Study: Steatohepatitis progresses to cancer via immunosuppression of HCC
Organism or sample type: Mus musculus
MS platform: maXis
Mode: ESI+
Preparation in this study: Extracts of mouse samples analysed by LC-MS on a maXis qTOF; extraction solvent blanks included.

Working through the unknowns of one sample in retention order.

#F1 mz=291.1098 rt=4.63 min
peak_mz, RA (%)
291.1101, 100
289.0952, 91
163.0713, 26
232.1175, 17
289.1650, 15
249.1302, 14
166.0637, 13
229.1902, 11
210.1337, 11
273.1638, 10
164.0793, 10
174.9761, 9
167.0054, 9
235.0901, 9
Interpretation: Best ion formula, uncertain: C18H15N2O2+. A better scan would help confirm this.

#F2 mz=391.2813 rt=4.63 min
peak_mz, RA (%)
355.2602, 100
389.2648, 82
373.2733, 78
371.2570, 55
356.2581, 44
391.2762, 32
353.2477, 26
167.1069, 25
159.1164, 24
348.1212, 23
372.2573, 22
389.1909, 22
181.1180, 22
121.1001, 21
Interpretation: Ion formula C24H39O4+; adduct and structure open. A better scan would help confirm this.

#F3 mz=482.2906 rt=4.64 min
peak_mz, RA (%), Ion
464.2815, 100, C26H42NO4S+ loss of H2O
465.2819, 24, 
215.1744, 15, 
447.3003, 12, 
189.1667, 11, C11H25S+
201.1583, 10, 
208.0641, 8, C7H14NO4S+
335.1701, 7, C19H27O3S+ loss of C7H17NO2
423.7250, 7, 
183.0903, 6, 
151.0789, 6, C6H15O2S+
339.2664, 6, C24H35O+ loss of C2H9NO4S
313.1547, 6, 
107.0851, 5, C8H11+
Interpretation: Best ion formula, uncertain: C26H44NO5S+. Another ion of the same compound would help confirm this.

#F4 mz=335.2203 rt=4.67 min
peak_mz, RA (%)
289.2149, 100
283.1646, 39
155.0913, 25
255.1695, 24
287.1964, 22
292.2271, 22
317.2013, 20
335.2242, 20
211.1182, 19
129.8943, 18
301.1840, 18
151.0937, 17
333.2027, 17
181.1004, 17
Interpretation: Ion formula C20H31O4+; adduct and structure open. A better scan would help confirm this. Some main peaks are unassigned, so the spectrum may be mixed.

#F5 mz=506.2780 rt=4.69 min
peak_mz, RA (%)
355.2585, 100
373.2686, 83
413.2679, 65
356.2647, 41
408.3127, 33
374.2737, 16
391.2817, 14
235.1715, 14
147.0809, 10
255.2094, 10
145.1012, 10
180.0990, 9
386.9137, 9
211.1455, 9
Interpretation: Best ion formula, uncertain: C24H44NO8S+.

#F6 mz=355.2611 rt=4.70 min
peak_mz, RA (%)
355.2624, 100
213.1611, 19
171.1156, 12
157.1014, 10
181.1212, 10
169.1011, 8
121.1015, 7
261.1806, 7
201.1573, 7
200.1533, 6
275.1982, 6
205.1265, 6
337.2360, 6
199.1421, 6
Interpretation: Ion formula C24H35O2+; adduct and structure open. A better scan would help confirm this.

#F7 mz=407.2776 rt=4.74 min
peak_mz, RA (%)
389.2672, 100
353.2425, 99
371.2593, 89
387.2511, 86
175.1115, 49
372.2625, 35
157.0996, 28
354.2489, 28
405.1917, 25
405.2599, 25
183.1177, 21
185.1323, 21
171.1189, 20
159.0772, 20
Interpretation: Best ion formula, uncertain: C24H39O5+.

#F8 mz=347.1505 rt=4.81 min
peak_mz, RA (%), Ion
165.0889, 100, 
245.0825, 81, C11H17O4S+ loss of C5H10O2
301.1433, 67, C15H25O4S+ loss of CH2O2
302.1497, 14, 
211.0959, 12, C11H15O4+ loss of C5H12O2S
291.0923, 8, C12H19O6S+ loss of C4H8
347.1476, 7, 
246.0833, 7, 
221.1550, 6, 
166.0923, 6, 
301.1014, 5, 
329.1347, 5, 
303.1278, 3, 
155.0809, 3, 
Interpretation: C16H27O6S+; most likely C16H26O6S as [M+H]+. No structure assigned.

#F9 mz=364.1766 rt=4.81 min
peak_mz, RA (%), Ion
165.0917, 100, C10H13O2+ loss of C6H17NO4S
245.0827, 100, C11H17O4S+ loss of C5H13NO2
301.1462, 57, C15H25O4S+ loss of CH5NO2
347.1516, 32, C16H27O6S+ loss of NH3
211.0931, 13, 
302.1448, 12, C14H24NO4S+ loss of C2H6O2
329.1456, 12, 
166.0924, 11, 
348.1544, 9, 
246.0829, 9, 
271.2060, 8, 
283.1608, 8, 
303.1269, 7, C14H23O5S+ loss of C2H7NO
137.0933, 7, 
Interpretation: C16H30NO6S+; most likely C16H26O6S as [M+NH4]+. No structure assigned.

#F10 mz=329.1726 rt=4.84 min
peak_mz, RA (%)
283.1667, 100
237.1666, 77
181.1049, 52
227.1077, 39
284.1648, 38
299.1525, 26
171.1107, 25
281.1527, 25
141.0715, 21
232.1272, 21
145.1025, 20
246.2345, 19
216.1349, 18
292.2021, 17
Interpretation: Best ion formula, uncertain: C20H25O4+. Some main peaks are unassigned, so the spectrum may be mixed.

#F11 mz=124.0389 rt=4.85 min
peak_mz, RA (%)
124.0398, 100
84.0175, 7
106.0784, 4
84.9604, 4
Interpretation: Best ion formula, uncertain: C6H6NO2+.

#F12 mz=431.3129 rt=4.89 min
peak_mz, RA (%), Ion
413.3032, 100, C27H41O3+ loss of H2O
431.3126, 68, C27H43O4+ precursor
395.2883, 19, 
429.2558, 16, 
241.1944, 16, C18H25+ loss of C9H18O4
414.3068, 16, 
399.3268, 16, 
429.2874, 11, 
159.1107, 11, 
415.3086, 11, 
213.1597, 10, 
277.1730, 10, 
369.2035, 10, 
413.2363, 10, 
Interpretation: Ion formula C27H43O4+; adduct and structure open. A better scan would help confirm this.

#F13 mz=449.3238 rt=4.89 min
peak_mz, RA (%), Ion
413.3024, 100, C27H41O3+ loss of 2 H2O
431.3123, 59, C27H43O4+ loss of H2O
432.3177, 15, 
414.3039, 13, 
415.3172, 9, 
447.2028, 8, 
447.2659, 8, 
159.1144, 7, 
187.1469, 7, C14H19+
447.2398, 7, 
220.9467, 6, 
323.1404, 6, 
83.0870, 5, C6H11+
253.1931, 5, 
Interpretation: Tentatively CC(CCCC(CO)C(=O)O)C1CCC2C3C(O)CC4CC(O)CCC4(C)C3CC(O)C12C or a related isomer (C27H46O6, [M+H-H2O]+). A better scan would help confirm this.

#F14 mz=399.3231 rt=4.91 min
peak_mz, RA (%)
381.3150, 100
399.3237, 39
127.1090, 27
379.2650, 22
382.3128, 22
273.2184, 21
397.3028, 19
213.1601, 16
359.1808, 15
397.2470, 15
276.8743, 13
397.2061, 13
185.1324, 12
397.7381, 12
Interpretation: Ion formula C27H43O2+; adduct and structure open. A better scan would help confirm this. Some main peaks are unassigned, so the spectrum may be mixed.

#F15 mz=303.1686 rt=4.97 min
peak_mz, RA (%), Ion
303.1680, 100, C17H23N2O3+ precursor
243.1490, 73, C15H19N2O+ loss of C2H4O2
224.1226, 35, 
215.1177, 18, C13H15N2O+ loss of C4H8O2
260.1454, 14, 
166.0850, 11, C9H12NO2+ loss of C8H11NO
148.0761, 10, C9H10NO+ loss of C8H13NO2
251.1415, 9, 
244.1469, 8, 
233.1296, 8, C13H17N2O2+ loss of C4H6O
197.1044, 7, 
191.1021, 7, 
283.1513, 7, 
230.1432, 7, 
Interpretation: C17H23N2O3+; most likely C17H22N2O3 as [M+H]+. No structure assigned. A better scan would help confirm this.
